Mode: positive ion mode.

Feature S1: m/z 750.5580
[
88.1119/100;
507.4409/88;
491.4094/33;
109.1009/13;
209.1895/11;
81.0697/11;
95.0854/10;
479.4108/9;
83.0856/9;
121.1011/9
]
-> Low-mass fragments fit 121.1011 C9H13+, 109.1009 C8H13+, 95.0854 C7H11+, 88.1119 C5H14N+, 83.0856 C6H11+, 81.0697 C6H9+. Tentative formulas, best first: C47H77NO4P+, score 0.24. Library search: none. The spectrum may be mixed. RT = 19.7 min Energy setting: 30.

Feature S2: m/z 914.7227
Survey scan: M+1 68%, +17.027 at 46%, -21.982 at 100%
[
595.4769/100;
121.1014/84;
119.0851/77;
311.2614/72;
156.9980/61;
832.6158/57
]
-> Tentative composition C59H96NO6+. RT = 19.7 min Energy setting: 30.

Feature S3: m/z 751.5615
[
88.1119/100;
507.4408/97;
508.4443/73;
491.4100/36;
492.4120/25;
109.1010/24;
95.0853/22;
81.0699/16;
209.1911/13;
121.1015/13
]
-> Low-mass fragments fit 109.1010 C8H13+, 95.0853 C7H11+, 88.1119 C5H14N+, 81.0699 C6H9+. No confident formula. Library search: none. The spectrum may be mixed. RT = 19.7 min Energy setting: 30.

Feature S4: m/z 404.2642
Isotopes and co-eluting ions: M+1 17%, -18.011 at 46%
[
88.1118/100 "C5H14N+";
74.0963/24 "C4H12N+";
241.0304/20;
71.9507/19;
101.1129/17;
249.2653/17;
354.0228/17
]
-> Tentative composition C20H38NO7+. A better scan would help confirm this. Estimated probability 0.83. RT = 19.7 min Energy setting: 30.

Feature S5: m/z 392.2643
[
149.0231/100 "C8H5O3+";
150.0265/42;
71.0854/16 "C5H11+";
88.1118/11 "C5H14N+";
57.0698/11 "C4H9+";
167.0339/10 "C8H7O4+";
123.0807/3;
136.9541/2;
74.0960/2;
309.2124/2
]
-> Tentative composition C19H38NO7+. Another ion of the same compound would help confirm this. Estimated probability 0.76. The spectrum may be mixed. RT = 19.7 min Energy setting: 30.

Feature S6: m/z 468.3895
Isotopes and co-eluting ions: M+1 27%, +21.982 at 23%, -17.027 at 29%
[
133.0855/100;
89.0592/96;
283.1752/57 "C12H27O7+";
88.1118/46;
177.1120/27;
82.9263/21;
253.0849/21;
52.0033/20;
403.7280/20;
257.7633/19
]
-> Tentative composition C24H54NO7+. Likely class: Organooxygen compounds. Estimated probability 0.77. RT = 19.8 min Energy setting: 30.

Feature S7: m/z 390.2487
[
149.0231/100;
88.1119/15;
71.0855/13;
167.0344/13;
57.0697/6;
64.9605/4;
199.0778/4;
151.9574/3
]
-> Low-mass fragments fit 88.1119 C5H14N+, 71.0855 C5H11+, 57.0697 C4H9+. No confident formula. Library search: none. The spectrum may be mixed. RT = 19.8 min Energy setting: 30.

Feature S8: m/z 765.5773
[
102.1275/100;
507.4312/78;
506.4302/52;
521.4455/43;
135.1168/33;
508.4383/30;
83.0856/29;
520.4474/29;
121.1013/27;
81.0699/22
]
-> Low-mass fragments fit 135.1168 C10H15+, 121.1013 C9H13+, 102.1275 C6H16N+, 83.0856 C6H11+, 81.0699 C6H9+. No confident formula. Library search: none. The spectrum may be mixed. RT = 19.7 min Energy setting: 30.

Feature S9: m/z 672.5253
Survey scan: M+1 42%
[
89.0598/100 "C4H9O2+";
133.0860/94 "C6H13O3+";
177.1128/34;
198.2554/22;
189.7743/21
]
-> C34H74NO11+; most likely C34H70O11 as [M+NH4]+. No structure assigned. Likely class: Organooxygen compounds. Estimated probability 0.72. RT = 19.7 min Energy setting: 30.
Candidates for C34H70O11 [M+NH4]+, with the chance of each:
CCCCCCCCCCCCCCOCCOCCOCCOCCOCCOCCOCCOCCOCCOCCO, p=0.26
other, p=0.74

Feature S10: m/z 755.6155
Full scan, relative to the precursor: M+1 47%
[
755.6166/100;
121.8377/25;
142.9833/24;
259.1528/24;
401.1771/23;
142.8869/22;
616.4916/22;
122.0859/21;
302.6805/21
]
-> Ion formula C46H84NaO6+; adduct and structure open. A better scan would help confirm this. RT = 19.7 min Energy setting: 30.

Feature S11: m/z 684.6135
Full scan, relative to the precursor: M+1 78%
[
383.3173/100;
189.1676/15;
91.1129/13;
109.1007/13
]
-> Tentative composition C41H82NO6+. RT = 19.8 min Energy setting: 30.

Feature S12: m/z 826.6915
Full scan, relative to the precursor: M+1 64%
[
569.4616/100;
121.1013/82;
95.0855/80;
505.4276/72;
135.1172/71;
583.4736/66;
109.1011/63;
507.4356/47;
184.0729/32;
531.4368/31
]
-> Low-mass fragments fit 121.1013 C9H13+, 109.1011 C8H13+, 95.0855 C7H11+. No confident formula. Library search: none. RT = 19.7 min Energy setting: 30.

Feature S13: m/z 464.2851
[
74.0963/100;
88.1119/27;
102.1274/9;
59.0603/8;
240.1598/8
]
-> Low-mass fragments fit 102.1274 C6H16N+, 88.1119 C5H14N+, 74.0963 C4H12N+, 59.0603 C2H7N2+. No confident formula. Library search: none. The spectrum may be mixed. RT = 19.7 min Energy setting: 30.

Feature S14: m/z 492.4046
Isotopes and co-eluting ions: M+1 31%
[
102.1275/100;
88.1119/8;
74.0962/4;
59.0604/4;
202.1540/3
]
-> Tentative composition C30H54NO4+. Estimated probability 0.80. RT = 19.7 min Energy setting: 30.

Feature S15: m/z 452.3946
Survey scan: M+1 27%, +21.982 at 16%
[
88.1120/100;
89.0599/89;
133.0856/84;
239.1485/79 "C10H23O6+";
251.0630/44
]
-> Tentative composition C24H54NO6+. Likely class: Organooxygen compounds. A better scan would help confirm this. Estimated probability 0.78. RT = 19.8 min Energy setting: 30.

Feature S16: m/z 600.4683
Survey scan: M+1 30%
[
89.0596/100 "C4H9O2+";
133.0859/87 "C6H13O3+";
177.1122/37 "C8H17O4+";
88.1120/28;
504.2709/20
]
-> Tentative composition C30H66NO10+. Likely class: Organooxygen compounds. Estimated probability 0.89. RT = 19.7 min Energy setting: 30.

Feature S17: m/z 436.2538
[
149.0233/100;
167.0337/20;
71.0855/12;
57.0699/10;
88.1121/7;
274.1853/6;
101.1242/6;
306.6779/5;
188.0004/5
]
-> Low-mass fragments fit 88.1121 C5H14N+, 71.0855 C5H11+, 57.0699 C4H9+. No confident formula. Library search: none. The spectrum may be mixed. RT = 19.7 min Energy setting: 30.

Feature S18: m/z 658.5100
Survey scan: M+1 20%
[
89.0595/100 "C4H9O2+";
133.0861/88 "C6H13O3+";
177.1114/29 "C8H17O4+";
88.1119/17;
409.1180/15;
320.0875/13;
405.4769/12;
123.8503/11
]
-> Tentative composition C33H72NO11+. Likely class: Organooxygen compounds. Estimated probability 0.63. RT = 19.7 min Energy setting: 30.
Candidates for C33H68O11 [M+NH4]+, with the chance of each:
C13-Alcohol-10-ethoxylate, CCCCCCCCCCCCCOCCOCCOCCOCCOCCOCCOCCOCCOCCOCCO, p=0.16
other, p=0.84

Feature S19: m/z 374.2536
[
88.1119/100 "C5H14N+";
74.0961/32 "C4H12N+";
349.0552/27;
59.0600/27;
133.8983/26;
87.9227/22
]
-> Tentative composition C19H36NO6+. A better scan would help confirm this. Estimated probability 0.83. The spectrum may be mixed. RT = 19.7 min Energy setting: 30.

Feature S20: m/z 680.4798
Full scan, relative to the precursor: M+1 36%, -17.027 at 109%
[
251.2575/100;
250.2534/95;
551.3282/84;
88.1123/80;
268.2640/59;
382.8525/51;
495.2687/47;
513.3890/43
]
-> Ion formula C42H67NO4P+; adduct and structure open. Another ion of the same compound would help confirm this. RT = 19.7 min Energy setting: 30.

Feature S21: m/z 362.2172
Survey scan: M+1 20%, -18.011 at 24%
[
88.1114/100 "C5H14N+";
99.0431/71 "C5H7O2+";
113.0600/56 "C6H9O2+";
338.8126/56;
68.9319/53;
112.0917/52;
202.2207/46
]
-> Tentative composition C17H32NO7+. A better scan would help confirm this. Estimated probability 0.74. RT = 19.8 min Energy setting: 30.

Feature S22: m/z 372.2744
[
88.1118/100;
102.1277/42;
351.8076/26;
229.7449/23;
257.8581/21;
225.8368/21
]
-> Tentative composition C20H38NO5+. Estimated probability 0.82. The spectrum may be mixed. RT = 19.7 min Energy setting: 30.

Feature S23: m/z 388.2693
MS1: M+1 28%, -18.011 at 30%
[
88.1118/100 "C5H14N+";
74.0963/22 "C4H12N+";
59.0711/15;
102.1275/12 "C6H16N+";
79.9675/11;
225.2793/11
]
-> Tentative composition C20H38NO6+. A better scan would help confirm this. Estimated probability 0.88. RT = 19.8 min Energy setting: 30.

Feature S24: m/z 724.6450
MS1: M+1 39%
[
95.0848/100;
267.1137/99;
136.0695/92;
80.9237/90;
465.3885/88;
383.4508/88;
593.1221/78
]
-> Tentative composition C44H86NO6+. RT = 19.7 min Energy setting: 30.

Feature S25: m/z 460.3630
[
159.0659/100 "C7H11O4+";
88.1121/92;
383.3146/59 "C23H43O4+ (C2H7NO2 lost)";
102.1278/39;
119.0857/36 "C9H11+";
59.0604/27;
135.0812/25;
76.9451/20;
166.2130/18;
183.8084/18
]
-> Ion formula C25H50NO6+; adduct and structure open. A better scan would help confirm this. Estimated probability 0.94. The spectrum may be mixed. RT = 19.7 min Energy setting: 30.

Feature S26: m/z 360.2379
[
88.1119/100 "C5H14N+";
86.8883/27;
185.0976/23;
211.0063/22;
226.2190/22
]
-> Tentative composition C18H34NO6+. A better scan would help confirm this. Estimated probability 0.86. The spectrum may be mixed. RT = 19.7 min Energy setting: 30.

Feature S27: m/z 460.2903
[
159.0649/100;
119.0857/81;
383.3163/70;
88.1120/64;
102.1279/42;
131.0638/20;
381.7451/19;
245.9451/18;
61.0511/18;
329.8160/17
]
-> Low-mass fragments fit 159.0649 C7H11O4+, 119.0857 C9H11+, 102.1279 C6H16N+, 88.1120 C5H14N+. No confident formula. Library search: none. The spectrum may be mixed. RT = 19.7 min Energy setting: 30.

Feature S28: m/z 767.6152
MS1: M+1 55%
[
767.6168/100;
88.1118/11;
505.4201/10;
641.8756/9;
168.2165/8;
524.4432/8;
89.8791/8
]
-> Ion formula C47H84NaO6+; adduct and structure open. A better scan would help confirm this. RT = 19.7 min Energy setting: 30.

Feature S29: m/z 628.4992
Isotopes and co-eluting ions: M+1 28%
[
133.0856/100 "C6H13O3+";
89.0597/75 "C4H9O2+";
88.1119/29;
363.2697/21;
383.8224/18;
219.0114/17
]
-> Tentative composition C32H70NO10+. Estimated probability 0.73. RT = 19.7 min Energy setting: 30.

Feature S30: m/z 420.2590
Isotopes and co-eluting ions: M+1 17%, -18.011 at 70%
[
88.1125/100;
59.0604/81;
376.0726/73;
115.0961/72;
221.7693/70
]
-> Tentative composition C20H38NO8+. A better scan would help confirm this. Much of the strong signal is not assigned to this ion. RT = 19.7 min Energy setting: 30.

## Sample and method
Sample origin: Caenorhabditis elegans
Acquired on: Thermo Orbitrap ID-X Tribrid
Time: day 1 adult
Method: positive mode lipidomics, C18
Genotype: osm-8(dr170) mutant
Medium: NGM plates with OP50, 51 mM NaCl
Material: whole worms (day 1 adults)
This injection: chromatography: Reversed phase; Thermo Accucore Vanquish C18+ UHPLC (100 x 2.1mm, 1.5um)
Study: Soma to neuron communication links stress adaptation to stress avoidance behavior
